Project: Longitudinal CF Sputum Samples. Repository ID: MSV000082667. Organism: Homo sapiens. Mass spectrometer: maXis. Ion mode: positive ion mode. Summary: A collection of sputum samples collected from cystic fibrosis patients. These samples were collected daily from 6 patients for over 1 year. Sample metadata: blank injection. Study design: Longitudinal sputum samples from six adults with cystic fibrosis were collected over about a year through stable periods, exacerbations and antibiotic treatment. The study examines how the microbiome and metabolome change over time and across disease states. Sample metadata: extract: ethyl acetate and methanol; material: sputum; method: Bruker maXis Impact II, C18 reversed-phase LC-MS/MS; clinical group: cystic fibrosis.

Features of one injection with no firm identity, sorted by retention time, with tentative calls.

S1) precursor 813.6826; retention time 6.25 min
184.074:100 208.001:29 605.551:15 629.558:14 628.543:12[C37H75NO4P+ (C10H19NO2 lost)] 339.288:9 366.142:9 631.561:7 274.094:7 640.349:6 125.005:6 756.532:6 811.520:6 389.379:5[C27H49O+] 496.835:5 627.545:5[C38H76O4P+ (C9H18N2O2 lost)] 197.223:5 603.535:5 759.538:5 582.144:5 97.031:5 752.996:5 330.105:5 723.978:5 264.269:4[C18H34N+] 282.274:4 376.285:4[C23H38NO3+] 135.008:4 169.064:4 680.207:4 127.084:4 632.578:4 337.274:4 469.258:4 435.270:4 146.985:4
-> Probably SM 42:2;O2, C47H93N2O6P, as [M+H]+. Confidence 0.74.

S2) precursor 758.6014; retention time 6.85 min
184.072:100 615.571:12[C41H75O3+ (C2H10NO4P lost)] 340.299:11[C24H38N+] 339.293:11 363.280:9 418.309:9[C22H45NO4P+] 337.283:9[C18H42O3P+] 739.060:8 577.515:8[C37H69O4+ (C6H16NO3P lost)] 453.902:7 287.240:7 86.099:7 756.581:7 531.238:7 341.297:6 631.013:6 284.201:6[C19H26NO+] 323.365:6[C23H47+] 163.150:6 321.966:6 454.228:6 237.107:6 493.279:6 131.088:6 220.028:6 119.121:6 184.107:6 242.184:6 446.348:6 121.100:6[C9H13+] 575.229:6 642.014:5 362.281:5 407.171:5 253.287:5[C18H37+] 263.064:5
-> Ion formula probably C43H85NO7P+. Confidence 0.74.

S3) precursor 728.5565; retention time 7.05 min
339.290:100[C21H39O3+] 337.275:32[C21H37O3+] 392.286:23 340.293:18 589.564:17 363.281:12 308.294:11[C20H38NO+] 247.240:7[C18H31+] 591.557:7 726.512:7 421.230:6 390.272:6[C20H41NO4P+] 107.086:6[C8H11+] 241.164:6 338.275:6 587.534:6[C39H71O3+ (C2H8NO4P lost)] 97.102:5[C7H13+] 213.185:5[C13H25O2+] 331.336:5[C24H43+] 391.358:5[C26H47O2+] 265.251:5[C18H33O+] 468.362:5[C27H51NO3P+] 292.299:5[C20H38N+] 466.345:5[C27H49NO3P+] 449.313:5 149.061:4 307.303:4 149.133:4[C11H17+] 163.149:4 322.871:4 585.524:4[C39H69O3+ (C2H10NO4P lost)] 305.286:4 219.206:4 712.963:4 540.187:4 545.219:4
-> Tentatively the lipid PE O-36:3 (C41H78NO7P, [M+H]+). Confidence 0.58.

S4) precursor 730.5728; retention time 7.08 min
339.288:100[C21H39O3+] 337.274:48[C21H37O3+] 392.292:19 587.533:18 340.290:18 591.564:15 589.547:12 111.114:11 265.256:9 338.277:9 588.551:8 466.318:8 147.117:8[C11H15+] 307.299:8[C21H39O+] 590.545:6 390.269:6 341.292:6 177.165:6[C13H21+] 364.305:5 393.296:5 635.453:5 391.280:5[C24H39O4+] 309.315:5[C21H41O+] 135.119:5 242.960:5 430.923:4 187.146:4 646.649:4 294.314:4[C20H40N+] 363.285:4 467.387:4 98.985:4 248.245:4 281.020:4 407.320:4 123.124:4
-> Tentatively the lipid PE O-36:2 (C41H80NO7P, [M+H]+). Confidence 0.55.

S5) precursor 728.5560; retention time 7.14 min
339.286:100[C21H39O3+] 337.273:46[C21H37O3+] 340.292:28 338.272:18 589.551:16 265.255:16 392.292:13 307.304:11 177.164:11[C13H21+] 390.279:10 135.118:8 363.301:8 97.065:8[C6H9O+] 294.320:8 141.163:7[C10H21+] 132.103:6 266.257:6 81.071:6[C6H9+] 93.071:6 393.308:6 587.538:6[C39H71O3+ (C2H8NO4P lost)] 99.024:5 173.053:5 253.250:5[C17H33O+] 308.297:5 289.287:5[C21H37+] 313.279:5 661.295:5 209.091:5 588.543:5[C35H75NO3P+ (C6H4O4 lost)] 227.175:5 135.149:5 163.147:4[C12H19+] 149.142:4 434.221:4 133.102:4[C10H13+]
-> Tentatively the lipid PE O-36:3 (C41H78NO7P, [M+H]+). Confidence 0.50.

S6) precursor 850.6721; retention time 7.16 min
184.074:100 605.560:12 808.004:9 644.154:8 207.999:7[C5H7NO6P+] 447.159:6 418.794:6 606.552:6[C35H77NO4P+] 184.189:6 453.245:6 103.057:6 346.133:6 307.300:6[C21H39O+] 714.373:6 813.888:5 700.394:5 267.234:5 613.383:5 769.404:5 667.608:5 848.674:5 149.097:5[C10H13O+] 692.372:5 550.225:5 814.426:5 791.394:4 577.279:4 577.508:4 477.235:4 694.908:4 816.672:4 449.324:4 591.587:4[C43H75+] 661.622:4 499.261:4 748.512:4
-> Tentatively the lipid PC O-42:5 (C50H92NO7P, [M+H]+). This scan alone may not settle the call. Confidence 0.70.

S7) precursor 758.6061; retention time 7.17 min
184.075:100 337.275:27[C21H37O3+] 339.284:13 420.326:12[C22H47NO4P+] 615.566:11 418.302:10 613.554:10[C41H73O3+ (C2H12NO4P lost)] 577.523:9[C37H69O4+ (C6H16NO3P lost)] 365.298:9 81.071:8 145.094:8 575.509:7 149.147:7 618.584:7[C40H76NO3+ (C3H9O4P lost)] 614.556:7 340.297:7[C24H38N+] 393.330:7 96.088:6 323.169:6 135.117:6[C10H15+] 620.602:6 362.283:6 616.579:6[C37H79NO3P+ (C6H6O4 lost)] 185.071:5 363.298:5 82.076:5 106.075:5 756.386:5 396.997:5 173.022:5 322.347:5[C22H44N+] 617.575:5 233.155:5 474.838:5 466.349:5 213.130:4
-> Ion formula probably C43H85NO7P+. Likely class: Glycerophospholipids. Confidence 0.74.

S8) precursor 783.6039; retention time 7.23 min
184.075:100 337.274:18 339.291:15 603.525:14 446.335:12[C24H49NO4P+] 389.302:12 641.589:10 643.603:10 602.525:8 392.290:8[C20H43NO4P+] 340.298:7 146.002:7 361.285:7 248.257:6 147.120:6 441.045:6 601.526:6 640.554:6 263.256:6 605.548:6 746.843:6 394.321:5 397.184:5 161.136:5 321.202:5 113.137:5 590.799:5 626.884:5 781.589:5 335.334:5 363.284:5 454.329:5[C22H49NO6P+] 645.188:5 522.513:4 353.214:4 203.172:4
-> Tentatively the lipid PC O-36:5 (C44H80NO7P, [M+NH4]+). This scan alone may not settle the call. Confidence 0.64.

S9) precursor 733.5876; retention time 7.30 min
339.287:100[C21H39O3+] 340.292:45 184.075:36 392.296:28 589.552:23 591.568:20 592.570:17 590.544:16 307.303:12 149.137:11 341.298:9 313.277:8 155.180:8[C11H23+] 337.271:8 109.107:6 683.786:6 463.294:6[C22H44N2O6P+] 517.312:6 266.254:6 107.085:6[C8H11+] 338.799:6 191.140:5 712.564:5 337.202:5 516.945:5 342.310:5 331.348:4 185.089:4 695.375:4 183.210:4[C13H27+] 367.319:4[C23H43O3+] 246.926:4 462.285:4 489.318:4 615.253:4 391.212:4
-> Ion formula probably C40H82N2O7P+. Confidence 0.57.

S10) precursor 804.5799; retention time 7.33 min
184.073:100 605.549:24[C39H73O4+ (C4H10NO6P lost)] 621.550:19 361.274:17[C23H37O3+] 606.552:13[C35H77NO4P+ (C8H6O6 lost)] 177.170:11 301.148:9 620.599:9[C40H78NO3+ (C3H5O7P lost)] 269.226:9[C20H29+] 147.114:9 660.577:8 365.307:8 337.272:8[C21H37O3+] 225.114:8 153.090:8[C9H13O2+] 573.537:7 767.502:7 387.291:7 330.278:7[C22H36NO+] 163.156:7 467.232:7 768.510:7 718.467:7[C37H69NO10P+ (C6H14 lost)] 388.091:7 117.071:6[C9H9+] 788.628:6 389.302:6[C25H41O3+] 355.242:6 297.142:6 603.578:6[C37H80O3P+] 185.076:6 727.712:6 499.264:6[C22H44O10P+] 91.056:6 800.651:6 771.518:5
-> Ion formula probably C43H83NO10P+. This scan alone may not settle the call. Confidence 0.65.

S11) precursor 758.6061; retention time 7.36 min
184.074:100 339.289:27[C21H39O3+] 337.276:19 185.079:8 135.123:6 614.554:6 578.507:5 338.284:5 427.195:5 616.606:5 363.276:5 575.510:5 227.179:5[C17H23+] 340.289:5 684.452:5 107.087:4[C8H11+] 339.361:4[C23H47O+] 615.569:4[C41H75O3+ (C2H10NO4P lost)] 360.179:4 295.317:4 479.346:4[C25H52O6P+] 577.514:4 589.532:4 176.129:4[C8H18NO3+] 364.285:4[C22H38NO3+] 395.275:4 138.137:4 166.059:4 109.104:4 361.287:4 313.268:4 698.914:4 147.118:4 334.327:4 419.258:4 187.082:3
-> Ion formula probably C43H85NO7P+. Likely class: Glycerophospholipids. Confidence 0.74.

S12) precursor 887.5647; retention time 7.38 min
627.536:100[C41H71O4+] 629.555:40 628.534:26 341.310:20 184.074:19 625.526:17[C38H74O4P+] 283.023:15 630.553:14 631.562:10 203.180:9[C15H23+] 269.225:7[C20H29+] 284.017:6 131.087:6 603.550:6 137.135:5 463.372:5 885.562:5 605.530:5 663.365:5 132.095:5 342.315:5 135.118:5[C10H15+] 160.125:5 189.047:4 297.977:4 424.257:4 603.522:4 159.093:4 339.290:4 431.885:4 91.054:4 457.259:4 791.496:4 479.743:4 269.137:4 109.069:4
-> Probably PI 38:4, C47H83O13P, as [M+H]+. Confidence 0.74.

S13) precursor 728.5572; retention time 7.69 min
337.273:100[C21H37O3+] 339.288:88[C21H39O3+] 340.287:32 392.288:23[C20H43NO4P+] 587.535:22[C39H71O3+ (C2H8NO4P lost)] 307.297:21[C21H39O+] 338.281:18 121.101:17[C9H13+] 390.278:16 589.557:14[C39H73O3+ (C2H6NO4P lost)] 294.315:12[C20H40N+] 135.116:12[C10H15+] 265.254:11[C18H33O+] 161.135:8 111.120:7 308.294:7[C20H38NO+] 393.295:7[C24H41O4+] 95.089:7 155.011:7 287.277:6 136.119:6 123.120:6 363.287:5[C23H39O3+] 391.275:5 266.279:5 313.275:5[C19H37O3+] 365.307:5 588.538:5 333.661:4 149.132:4[C11H17+] 180.038:4 591.559:4 164.004:4 364.391:4 293.294:4 167.144:4
-> Probably PE O-36:3, C41H78NO7P, as [M+H]+. This scan alone may not settle the call. Confidence 0.88.

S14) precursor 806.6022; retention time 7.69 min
184.073:100 361.274:28[C23H37O3+] 337.272:15[C21H37O3+] 606.560:14 339.296:13 605.540:12 185.079:11 619.570:10[C40H75O4+ (C7H10NO3P lost)] 665.602:10 363.289:10[C23H39O3+] 607.542:9 362.279:9 748.567:9[C44H79NO6P+ (C3H6O lost)] 341.309:8 207.996:8 620.596:7[C40H78NO3+ (C7H7O4P lost)] 243.208:7[C18H27+] 446.334:7 752.510:7 201.138:7 623.518:7 669.622:7[C45H81O3+ (C2H4NO4P lost)] 804.625:7 667.600:7[C45H79O3+ (C2H6NO4P lost)] 245.228:7 348.355:7 661.168:6 164.008:6 622.562:6 444.325:6[C24H47NO4P+] 111.117:6[C8H15+] 385.271:6 385.336:6 485.276:6 646.547:6 342.311:5
-> Ion formula probably C47H85NO7P+.

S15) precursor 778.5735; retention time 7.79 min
184.073:100 389.304:56[C25H41O3+] 361.274:53[C23H37O3+] 387.283:21 390.277:21 390.308:19 363.289:19[C23H39O3+] 418.305:18[C22H45NO4P+] 388.294:18[C21H43NO3P+] 591.558:15 339.292:14 337.272:14[C21H37O3+] 185.077:14 121.100:13[C9H13+] 641.580:12 639.576:12 638.550:10 269.227:10[C20H29+] 419.310:10 362.272:10 203.181:9 307.301:9[C21H39O+] 385.267:8 392.292:8 592.576:8[C42H74N+ (C3H7O7P lost)] 605.549:8[C39H73O4+ (C6H8NO3P lost)] 637.555:8[C43H73O3+ (C2H8NO4P lost)] 181.100:8[C14H13+] 340.302:7[C24H38N+] 465.365:7 592.539:7 776.564:7 141.163:7[C10H21+] 135.118:7[C10H15+] 257.233:6 165.165:6[C12H21+]
-> Ion formula probably C45H81NO7P+. Likely class: Glycerophospholipids. Confidence 0.74.

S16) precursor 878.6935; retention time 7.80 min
184.075:100 605.542:23 603.550:14 601.510:13 819.612:12 146.982:10 443.261:9 121.104:9 544.374:9[C29H55NO6P+] 770.597:9[C44H85NO7P+ (C8H12 lost)] 361.139:9[C16H26O7P+] 366.148:9 581.830:8 665.902:8 495.223:8 439.232:8 602.521:7[C35H73NO4P+] 344.254:7 820.634:7 876.728:7 553.418:7[C29H62O7P+] 339.285:6 575.357:6 162.131:6 669.652:6[C46H85O2+] 874.695:6 267.265:6[C18H35O+] 315.214:6 388.290:6 425.390:6 763.917:6 876.562:5 397.251:5
-> Tentatively the lipid PC O-44:5 (C52H96NO7P, [M+H]+). This scan alone may not settle the call. Confidence 0.68.
